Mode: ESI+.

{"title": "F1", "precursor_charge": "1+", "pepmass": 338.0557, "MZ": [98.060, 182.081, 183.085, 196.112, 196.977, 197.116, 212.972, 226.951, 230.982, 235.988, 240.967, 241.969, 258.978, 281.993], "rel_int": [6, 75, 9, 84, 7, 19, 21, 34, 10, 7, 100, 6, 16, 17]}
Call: Likely inorganic or metal-containing ion. This scan alone may not settle the call. Observed at 302 s.

{"title": "F2", "precursor_charge": "1+", "pepmass": 331.0597, "MZ": [81.070, 102.055, 152.034, 163.148, 170.045, 188.055, 266.248, 284.259, 303.065, 304.068, 331.060], "rel_int": [2, 2, 4, 2, 3, 12, 4, 3, 39, 5, 100], "annotation": ["", "", "", "", "", "", "", "", "C19H11O4+ loss of CO", "", "C20H11O5+ precursor"]}
Call: Tentative composition C20H11O5+. This scan alone may not settle the call. Observed at 303 s.
Possible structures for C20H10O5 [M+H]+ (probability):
- O=C1C(O)=c2c(c3ccc(=O)c4c(O)ccc2c4-3)-c2cccc(O)c21 0.18
- something else 0.82

{"title": "F3", "precursor_charge": "1+", "pepmass": 398.2324, "MZ": [84.044, 102.055, 152.034, 170.045, 173.132, 188.055, 201.164, 210.113, 227.179, 229.195, 354.206, 370.238, 380.222, 398.232], "rel_int": [20, 20, 26, 44, 35, 57, 20, 19, 18, 32, 24, 40, 20, 100], "annotation": ["C4H6NO+", "C4H8NO2+", "C7H6NO3+", "C7H8NO4+", "C13H17+", "", "C15H21+ loss of C9H11NO4", "C11H16NO3+ loss of C13H16O", "C17H23+ loss of C7H9NO4", "C17H25+ loss of C7H7NO4", "C22H28NO3+ loss of C2H4O", "C23H32NO3+ loss of CO", "C24H30NO3+ loss of H2O", "C24H32NO4+ precursor"]}
Call: Ion C24H32NO4+, likely [M+H]+ of C24H31NO4; structure open. Likely class: Pyrrolines. Observed at 303 s.
Possible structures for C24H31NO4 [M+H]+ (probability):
- Altercrasin E, CC=CC1C=C2C=CC3CC(C)CCC3C2(C)C(=O)C12C(=O)NC(C(C)O)C2=O 0.15
- CC=CC=CC1C=CC2CC(C)C=CC2C1(C)C(O)=C1C(=O)NC(C(C)O)C1=O (in silico) 0.10
- something else 0.75

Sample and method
Sample origin: Alternaria
Mass spectrometer: Q Exactive
This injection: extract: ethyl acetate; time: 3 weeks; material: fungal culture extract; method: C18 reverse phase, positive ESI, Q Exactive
Project: Chemical and Genetic Fungal Diversity
